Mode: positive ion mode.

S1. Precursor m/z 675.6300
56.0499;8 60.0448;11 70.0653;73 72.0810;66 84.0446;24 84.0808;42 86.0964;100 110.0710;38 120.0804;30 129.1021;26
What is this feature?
By mass alone: 129.1021 C6H13N2O+, 120.0804 C8H10N+, 110.0710 C5H8N3+, 86.0964 C5H12N+, 84.0808 C5H10N+, 84.0446 C4H6NO+, 72.0810 C4H10N+, 70.0653 C4H8N+, 60.0448 C2H6NO+, 56.0499 C3H6N+. Often a marker: 120.0804 (phenylalanine immonium), 110.0710 (histidine immonium), 86.0964 (leucine or isoleucine immonium); isomers are possible. Formula: undetermined. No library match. RT 287 s.

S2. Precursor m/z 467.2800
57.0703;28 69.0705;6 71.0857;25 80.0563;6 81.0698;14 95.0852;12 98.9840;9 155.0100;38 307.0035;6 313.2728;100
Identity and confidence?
By mass alone: 95.0852 C7H11+, 81.0698 C6H9+, 71.0857 C5H11+, 57.0703 C4H9+. Formula: undetermined. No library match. RT 413 s.

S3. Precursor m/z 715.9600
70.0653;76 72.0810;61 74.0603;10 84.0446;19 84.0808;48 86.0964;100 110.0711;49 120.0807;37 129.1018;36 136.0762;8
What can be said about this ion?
By mass alone: 129.1018 C6H13N2O+, 120.0807 C8H10N+, 110.0711 C5H8N3+, 86.0964 C5H12N+, 84.0808 C5H10N+, 84.0446 C4H6NO+, 74.0603 C3H8NO+, 72.0810 C4H10N+, 70.0653 C4H8N+. Often a marker: 120.0807 (phenylalanine immonium), 110.0711 (histidine immonium), 86.0964 (leucine or isoleucine immonium); isomers are possible. Formula: undetermined. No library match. RT 272 s.

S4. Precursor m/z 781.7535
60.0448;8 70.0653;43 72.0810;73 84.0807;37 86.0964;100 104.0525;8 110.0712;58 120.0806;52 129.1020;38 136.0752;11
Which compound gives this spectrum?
By mass alone: 136.0752 C8H10NO+, 129.1020 C6H13N2O+, 120.0806 C8H10N+, 110.0712 C5H8N3+, 86.0964 C5H12N+, 84.0807 C5H10N+, 72.0810 C4H10N+, 70.0653 C4H8N+, 60.0448 C2H6NO+. Often a marker: 120.0806 (phenylalanine immonium), 110.0712 (histidine immonium), 86.0964 (leucine or isoleucine immonium); isomers are possible. Formula: undetermined. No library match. RT 384 s.

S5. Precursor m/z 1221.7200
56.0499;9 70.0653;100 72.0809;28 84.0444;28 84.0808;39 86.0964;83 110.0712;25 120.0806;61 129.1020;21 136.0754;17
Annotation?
By mass alone: 136.0754 C8H10NO+, 129.1020 C6H13N2O+, 120.0806 C8H10N+, 110.0712 C5H8N3+, 86.0964 C5H12N+, 84.0808 C5H10N+, 84.0444 C4H6NO+, 72.0809 C4H10N+, 70.0653 C4H8N+, 56.0499 C3H6N+. Often a marker: 136.0754 (tyrosine immonium), 120.0806 (phenylalanine immonium), 110.0712 (histidine immonium); isomers are possible. Formula: undetermined. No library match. RT 276 s.

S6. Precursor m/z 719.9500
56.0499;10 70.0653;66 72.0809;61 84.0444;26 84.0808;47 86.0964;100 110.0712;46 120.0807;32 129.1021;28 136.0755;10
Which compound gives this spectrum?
By mass alone: 136.0755 C8H10NO+, 129.1021 C6H13N2O+, 120.0807 C8H10N+, 110.0712 C5H8N3+, 86.0964 C5H12N+, 84.0808 C5H10N+, 84.0444 C4H6NO+, 72.0809 C4H10N+, 70.0653 C4H8N+, 56.0499 C3H6N+. Often a marker: 120.0807 (phenylalanine immonium), 110.0712 (histidine immonium), 86.0964 (leucine or isoleucine immonium); isomers are possible. Formula: undetermined. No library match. RT 319 s.

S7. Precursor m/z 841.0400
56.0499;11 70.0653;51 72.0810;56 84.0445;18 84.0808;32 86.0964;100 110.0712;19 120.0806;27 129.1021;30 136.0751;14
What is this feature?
By mass alone: 136.0751 C8H10NO+, 129.1021 C6H13N2O+, 120.0806 C8H10N+, 110.0712 C5H8N3+, 86.0964 C5H12N+, 84.0808 C5H10N+, 84.0445 C4H6NO+, 72.0810 C4H10N+, 70.0653 C4H8N+, 56.0499 C3H6N+. Often a marker: 120.0806 (phenylalanine immonium), 110.0712 (histidine immonium), 86.0964 (leucine or isoleucine immonium); isomers are possible. Formula: undetermined. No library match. RT 322 s.

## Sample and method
Species: Mus musculus
Mass spectrometer: Q Exactive
Preparation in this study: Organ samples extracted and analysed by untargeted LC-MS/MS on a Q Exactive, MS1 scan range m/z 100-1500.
Sex: female
Study: ABX 3D Mouse Plates 22-28
Repository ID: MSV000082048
